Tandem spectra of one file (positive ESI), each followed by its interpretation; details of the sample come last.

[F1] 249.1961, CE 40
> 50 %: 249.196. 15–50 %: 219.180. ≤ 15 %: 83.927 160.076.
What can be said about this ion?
Ion formula probably C15H25N2O+. This scan alone may not settle the call. The spectrum may be mixed. RT = 0.3 min

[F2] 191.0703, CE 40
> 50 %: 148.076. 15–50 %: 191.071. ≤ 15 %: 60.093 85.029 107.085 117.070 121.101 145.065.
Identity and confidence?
Ion formula probably C11H11O3+. May be an in-source fragment. The spectrum may be mixed. RT = 0.3 min

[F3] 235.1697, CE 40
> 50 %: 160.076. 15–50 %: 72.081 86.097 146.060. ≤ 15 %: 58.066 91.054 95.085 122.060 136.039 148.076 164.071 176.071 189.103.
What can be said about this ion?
Small ions: 95.085 C7H11+, 86.097 C5H12N+, 72.081 C4H10N+, 58.066 C3H8N+. Possible markers: 86.097 (leucine or isoleucine immonium). The spectrum may be mixed. RT = 0.3 min

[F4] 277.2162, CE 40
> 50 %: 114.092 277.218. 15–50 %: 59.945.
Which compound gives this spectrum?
Ion formula probably C18H29O2+. This ion alone may not settle the call. The spectrum may be mixed. RT = 0.3 min

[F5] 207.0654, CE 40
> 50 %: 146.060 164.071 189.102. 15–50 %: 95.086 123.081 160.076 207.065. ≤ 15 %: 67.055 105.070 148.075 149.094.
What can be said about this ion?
Ion formula probably C11H11O4+. This ion alone may not settle the call. The spectrum may be mixed. RT = 0.3 min

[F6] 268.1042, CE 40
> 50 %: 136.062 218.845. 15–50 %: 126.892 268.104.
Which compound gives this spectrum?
Ion formula probably C10H14N5O4+. RT = 0.3 min

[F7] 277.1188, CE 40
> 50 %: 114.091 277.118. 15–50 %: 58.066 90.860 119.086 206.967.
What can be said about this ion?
Ion formula probably C14H17N2O4+. This scan alone may not settle the call. (p = 0.83) The spectrum may be mixed. RT = 0.3 min.
Peak formulas, by exact mass: 277.118 = C14H17N2O4+ (precursor); 119.086 = C9H11+; 114.091 = C6H12NO+; 58.066 = C3H8N+
Structure candidates for C14H16N2O4 [M+H]+, most likely first: CC1(CCCc2cc(=O)oc3[nH]c(=O)[nH]c(=O)c23)CC1 (25%); something else (75%)

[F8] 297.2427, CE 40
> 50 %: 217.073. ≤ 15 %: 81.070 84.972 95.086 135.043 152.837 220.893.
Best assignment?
Ion formula probably C18H33O3+. This scan alone may not settle the call. Some main peaks are unassigned, so the spectrum may be mixed. The spectrum may be mixed. RT = 0.3 min

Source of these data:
Species: Triticum aestivum
MS platform: Thermo Q Exactive HF-X Orbitrap
Run details: strain: Zhoumai 22; material: grain; method: positive polarity, C18; extract: 80% methanol; sample source: wheat grains; chromatography: Reversed phase; Thermo Hypersil GOLD C18 (100 x 2.1mm, 1.9um)
Title: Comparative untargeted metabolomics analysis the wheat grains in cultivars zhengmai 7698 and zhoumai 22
